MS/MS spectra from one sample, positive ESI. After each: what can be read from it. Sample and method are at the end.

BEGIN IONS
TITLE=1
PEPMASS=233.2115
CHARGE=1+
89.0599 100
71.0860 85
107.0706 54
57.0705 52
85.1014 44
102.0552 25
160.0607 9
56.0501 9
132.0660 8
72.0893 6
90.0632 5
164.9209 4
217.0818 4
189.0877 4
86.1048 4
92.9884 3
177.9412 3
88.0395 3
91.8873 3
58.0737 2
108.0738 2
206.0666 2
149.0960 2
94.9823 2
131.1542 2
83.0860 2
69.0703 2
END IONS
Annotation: [M+H]+ of C13H28O3; best candidate, uncertain: 2-(2-nonoxyethoxy)ethanol, CCCCCCCCCOCCOCCO. Estimated probability 0.56. Eluted at 5.0 min.
Fragment ions: 57.0705 C4H9+; 71.0860 C5H11+; 85.1014 C6H13+; 107.0706 C4H11O3+
Chance of each structure for C13H28O3 [M+H]+: 2-(2-nonoxyethoxy)ethanol, CCCCCCCCCOCCOCCO (0.56); 2-[2-(7-methyloctoxy)ethoxy]ethanol, CC(C)CCCCCCOCCOCCO (0.04); none of these (0.40)

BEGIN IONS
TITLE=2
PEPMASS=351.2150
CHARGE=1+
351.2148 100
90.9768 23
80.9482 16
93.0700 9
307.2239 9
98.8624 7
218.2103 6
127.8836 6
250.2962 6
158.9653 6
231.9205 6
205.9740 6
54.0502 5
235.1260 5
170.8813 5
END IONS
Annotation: Tentative composition C18H32NaO5+. This scan alone may not settle the call. Eluted at 5.1 min.

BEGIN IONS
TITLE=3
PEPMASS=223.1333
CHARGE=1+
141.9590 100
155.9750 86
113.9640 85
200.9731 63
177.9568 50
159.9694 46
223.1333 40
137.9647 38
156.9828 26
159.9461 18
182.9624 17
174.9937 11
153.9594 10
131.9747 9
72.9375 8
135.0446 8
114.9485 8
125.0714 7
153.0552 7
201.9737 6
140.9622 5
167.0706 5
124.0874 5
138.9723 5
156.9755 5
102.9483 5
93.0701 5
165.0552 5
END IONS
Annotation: Reads as inorganic or metal-containing ion. This scan alone may not settle the call. Estimated probability 0.78. Eluted at 5.1 min.

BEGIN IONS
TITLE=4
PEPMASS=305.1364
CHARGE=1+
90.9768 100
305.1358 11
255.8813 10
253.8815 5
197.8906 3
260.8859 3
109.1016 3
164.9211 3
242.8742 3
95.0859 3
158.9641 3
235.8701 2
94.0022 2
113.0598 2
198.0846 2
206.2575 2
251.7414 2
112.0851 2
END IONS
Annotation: The ion is C15H22NaO5+. This ion alone may not settle the call. Much of the strong signal is not assigned to this ion. Eluted at 5.2 min.

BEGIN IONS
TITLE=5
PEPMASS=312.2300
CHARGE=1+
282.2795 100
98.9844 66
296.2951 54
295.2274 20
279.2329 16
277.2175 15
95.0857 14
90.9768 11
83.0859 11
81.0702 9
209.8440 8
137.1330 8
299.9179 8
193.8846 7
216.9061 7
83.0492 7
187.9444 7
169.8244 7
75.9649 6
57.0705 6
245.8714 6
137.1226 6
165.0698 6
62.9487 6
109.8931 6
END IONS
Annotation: Tentative composition C14H35NO4P+. This scan alone may not settle the call. Much of the strong signal is not assigned to this ion. Eluted at 5.3 min.

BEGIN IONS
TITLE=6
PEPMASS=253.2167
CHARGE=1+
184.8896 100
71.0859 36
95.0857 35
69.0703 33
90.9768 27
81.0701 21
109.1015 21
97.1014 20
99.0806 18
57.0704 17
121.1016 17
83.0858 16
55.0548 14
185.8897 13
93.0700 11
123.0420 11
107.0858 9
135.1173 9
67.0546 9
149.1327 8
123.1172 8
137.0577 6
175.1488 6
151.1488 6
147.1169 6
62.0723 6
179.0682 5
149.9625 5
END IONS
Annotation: The ion is C16H29O2+. Estimated probability 1.00. Eluted at 5.4 min.
Fragment ions: 55.0548 C4H7+; 57.0704 C4H9+; 67.0546 C5H7+; 69.0703 C5H9+; 71.0859 C5H11+; 81.0701 C6H9+; 83.0858 C6H11+; 93.0700 C7H9+; 95.0857 C7H11+; 97.1014 C7H13+; 99.0806 C6H11O+; 107.0858 C8H11+; 109.1015 C8H13+; 121.1016 C9H13+; 123.1172 C9H15+; 135.1173 C10H15+; 149.1327 C11H17+; 151.1488 C11H19+; 175.1488 C13H19+ (loss of C3H10O2)

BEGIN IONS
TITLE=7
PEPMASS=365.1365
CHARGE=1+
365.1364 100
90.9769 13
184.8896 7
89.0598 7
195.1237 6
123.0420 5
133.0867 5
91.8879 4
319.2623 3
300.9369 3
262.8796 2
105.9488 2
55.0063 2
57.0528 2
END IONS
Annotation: The ion is C20H22NaO5+. This scan alone may not settle the call. Eluted at 5.6 min.

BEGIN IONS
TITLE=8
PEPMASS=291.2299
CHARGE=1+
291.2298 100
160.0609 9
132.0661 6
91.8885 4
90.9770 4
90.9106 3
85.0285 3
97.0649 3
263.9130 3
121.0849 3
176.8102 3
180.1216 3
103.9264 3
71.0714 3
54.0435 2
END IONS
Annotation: The ion is C17H32NaO2+. This ion alone may not settle the call. Eluted at 5.6 min.

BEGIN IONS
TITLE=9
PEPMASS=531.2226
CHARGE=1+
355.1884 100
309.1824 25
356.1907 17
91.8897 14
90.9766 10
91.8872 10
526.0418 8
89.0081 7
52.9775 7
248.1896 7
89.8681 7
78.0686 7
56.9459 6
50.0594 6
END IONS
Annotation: Likely formula C26H36O10 ([M+Na]+, ion C26H36NaO10+). This scan alone may not settle the call. Estimated probability 0.73. Eluted at 5.7 min.
Fragment ions: 309.1824 C19H26NaO2+; 355.1884 C20H28NaO4+

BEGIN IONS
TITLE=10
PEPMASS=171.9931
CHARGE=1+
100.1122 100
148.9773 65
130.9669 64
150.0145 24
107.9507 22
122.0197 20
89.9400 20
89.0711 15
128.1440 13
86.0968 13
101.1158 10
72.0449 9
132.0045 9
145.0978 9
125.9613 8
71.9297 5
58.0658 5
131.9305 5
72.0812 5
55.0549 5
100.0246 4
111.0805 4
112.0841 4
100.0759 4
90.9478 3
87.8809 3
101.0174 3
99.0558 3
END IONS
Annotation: Reads as inorganic or metal-containing ion. Estimated probability 0.80. Eluted at 6.1 min.

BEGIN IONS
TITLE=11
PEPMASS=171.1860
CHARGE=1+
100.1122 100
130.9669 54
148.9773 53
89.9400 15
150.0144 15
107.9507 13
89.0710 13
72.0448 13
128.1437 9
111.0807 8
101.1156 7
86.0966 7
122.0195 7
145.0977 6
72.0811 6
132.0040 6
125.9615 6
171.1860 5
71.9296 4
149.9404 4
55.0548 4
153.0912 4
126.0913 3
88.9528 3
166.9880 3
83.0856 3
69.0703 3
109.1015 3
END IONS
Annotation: Tentative composition C10H23N2+. This scan alone may not settle the call. Much of the strong signal is not assigned to this ion. Eluted at 6.1 min.

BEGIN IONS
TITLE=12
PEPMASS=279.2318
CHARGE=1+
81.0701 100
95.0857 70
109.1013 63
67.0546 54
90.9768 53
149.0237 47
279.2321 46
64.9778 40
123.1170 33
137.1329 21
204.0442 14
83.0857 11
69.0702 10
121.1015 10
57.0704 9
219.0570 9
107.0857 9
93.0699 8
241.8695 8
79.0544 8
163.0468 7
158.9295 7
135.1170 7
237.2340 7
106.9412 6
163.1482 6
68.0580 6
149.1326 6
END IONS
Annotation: Tentatively the lipid FA 18:2;O (C18H32O3, [M+H-H2O]+). Estimated probability 0.65. Eluted at 6.2 min.
Fragment ions: 57.0704 C4H9+; 67.0546 C5H7+; 69.0702 C5H9+; 79.0544 C6H7+; 81.0701 C6H9+; 83.0857 C6H11+; 93.0699 C7H9+; 95.0857 C7H11+; 107.0857 C8H11+; 109.1013 C8H13+; 121.1015 C9H13+; 123.1170 C9H15+; 135.1170 C10H15+; 137.1329 C10H17+; 149.1326 C11H17+; 163.1482 C12H19+; 279.2321 C18H31O2+ precursor

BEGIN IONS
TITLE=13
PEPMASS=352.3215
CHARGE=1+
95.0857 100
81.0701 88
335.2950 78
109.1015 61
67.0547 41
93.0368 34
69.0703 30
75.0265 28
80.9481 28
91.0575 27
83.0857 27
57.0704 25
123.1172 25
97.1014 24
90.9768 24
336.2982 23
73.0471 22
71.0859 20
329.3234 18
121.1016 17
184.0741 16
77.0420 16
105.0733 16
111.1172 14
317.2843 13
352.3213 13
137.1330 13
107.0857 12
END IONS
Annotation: Likely formula C22H38O2 ([M+NH4]+, ion C22H42NO2+). Estimated probability 0.87. Eluted at 6.3 min.
Fragment ions: 57.0704 C4H9+; 67.0547 C5H7+; 69.0703 C5H9+; 71.0859 C5H11+; 81.0701 C6H9+; 83.0857 C6H11+; 95.0857 C7H11+; 97.1014 C7H13+; 107.0857 C8H11+; 109.1015 C8H13+; 111.1172 C8H15+; 121.1016 C9H13+; 123.1172 C9H15+; 137.1330 C10H17+; 317.2843 C22H37O+ (loss of H2O + NH3); 335.2950 C22H39O2+ (loss of NH3); 352.3213 C22H42NO2+ precursor

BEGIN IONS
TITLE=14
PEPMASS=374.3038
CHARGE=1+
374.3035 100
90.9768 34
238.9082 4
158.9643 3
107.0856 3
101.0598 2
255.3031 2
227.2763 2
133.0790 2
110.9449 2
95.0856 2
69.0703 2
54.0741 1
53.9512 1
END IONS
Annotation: The ion is C22H41NNaO2+. This ion alone may not settle the call. Eluted at 6.3 min.

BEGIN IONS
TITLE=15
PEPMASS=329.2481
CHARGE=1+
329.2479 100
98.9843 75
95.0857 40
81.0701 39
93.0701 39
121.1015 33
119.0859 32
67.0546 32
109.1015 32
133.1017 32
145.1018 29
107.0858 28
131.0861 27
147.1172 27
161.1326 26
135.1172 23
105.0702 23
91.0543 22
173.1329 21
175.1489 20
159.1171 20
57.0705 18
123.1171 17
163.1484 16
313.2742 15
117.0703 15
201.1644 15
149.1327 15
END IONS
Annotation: The ion is C22H33O2+. Class: Fatty Acyls. Estimated probability 1.00. Eluted at 6.4 min.
Fragment ions: 57.0705 C4H9+; 67.0546 C5H7+; 81.0701 C6H9+; 91.0543 C7H7+; 93.0701 C7H9+; 95.0857 C7H11+; 105.0702 C8H9+; 107.0858 C8H11+; 109.1015 C8H13+; 117.0703 C9H9+; 119.0859 C9H11+; 121.1015 C9H13+; 123.1171 C9H15+; 131.0861 C10H11+; 133.1017 C10H13+; 135.1172 C10H15+; 145.1018 C11H13+; 147.1172 C11H15+; 149.1327 C11H17+; 159.1171 C12H15+; 161.1326 C12H17+; 163.1484 C12H19+; 173.1329 C13H17+; 175.1489 C13H19+; 201.1644 C15H21+; 329.2479 C22H33O2+ precursor

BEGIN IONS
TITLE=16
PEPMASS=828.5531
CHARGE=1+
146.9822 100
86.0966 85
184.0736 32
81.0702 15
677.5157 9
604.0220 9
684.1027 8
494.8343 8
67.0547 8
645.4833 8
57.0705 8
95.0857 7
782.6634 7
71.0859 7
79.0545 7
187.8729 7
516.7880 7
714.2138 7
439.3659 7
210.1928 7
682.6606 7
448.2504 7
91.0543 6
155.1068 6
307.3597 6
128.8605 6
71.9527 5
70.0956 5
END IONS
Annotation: Tentatively the lipid PC 38:6 (C46H80NO8P, [M+Na]+). Estimated probability 0.55. Eluted at 6.5 min.
Fragment ions: 57.0705 C4H9+; 67.0547 C5H7+; 71.0859 C5H11+; 79.0545 C6H7+; 81.0702 C6H9+; 86.0966 C5H12N+; 91.0543 C7H7+; 95.0857 C7H11+; 146.9822 C2H5NaO4P+; 155.1068 C9H15O2+; 448.2504 C28H34NO4+; 645.4833 C34H71NaO7P+; 677.5157 C44H69O5+

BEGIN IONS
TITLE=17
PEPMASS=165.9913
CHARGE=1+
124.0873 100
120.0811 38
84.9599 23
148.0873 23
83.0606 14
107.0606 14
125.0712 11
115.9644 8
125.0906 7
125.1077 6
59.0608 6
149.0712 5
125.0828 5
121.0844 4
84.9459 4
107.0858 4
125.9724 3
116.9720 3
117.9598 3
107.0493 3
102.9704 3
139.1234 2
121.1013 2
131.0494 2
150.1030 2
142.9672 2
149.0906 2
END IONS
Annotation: No confident formula. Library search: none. Eluted at 6.5 min.

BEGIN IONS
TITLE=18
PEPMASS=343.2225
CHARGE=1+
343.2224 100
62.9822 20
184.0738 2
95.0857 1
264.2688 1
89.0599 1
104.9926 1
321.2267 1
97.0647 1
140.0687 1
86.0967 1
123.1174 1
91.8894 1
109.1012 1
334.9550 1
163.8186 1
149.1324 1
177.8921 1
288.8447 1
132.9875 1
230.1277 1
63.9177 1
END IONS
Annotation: By mass alone: 95.0857 C7H11+, 89.0599 C4H9O2+. No confident formula. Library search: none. Eluted at 6.6 min.

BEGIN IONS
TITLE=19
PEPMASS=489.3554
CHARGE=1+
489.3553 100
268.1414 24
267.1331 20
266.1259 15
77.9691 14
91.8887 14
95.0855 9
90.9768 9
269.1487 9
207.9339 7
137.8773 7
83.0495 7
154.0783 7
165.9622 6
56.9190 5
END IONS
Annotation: The ion is C28H50NaO5+. This ion alone may not settle the call. Eluted at 6.6 min.

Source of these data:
Source: Homo sapiens
Acquired on: Q Exactive
Study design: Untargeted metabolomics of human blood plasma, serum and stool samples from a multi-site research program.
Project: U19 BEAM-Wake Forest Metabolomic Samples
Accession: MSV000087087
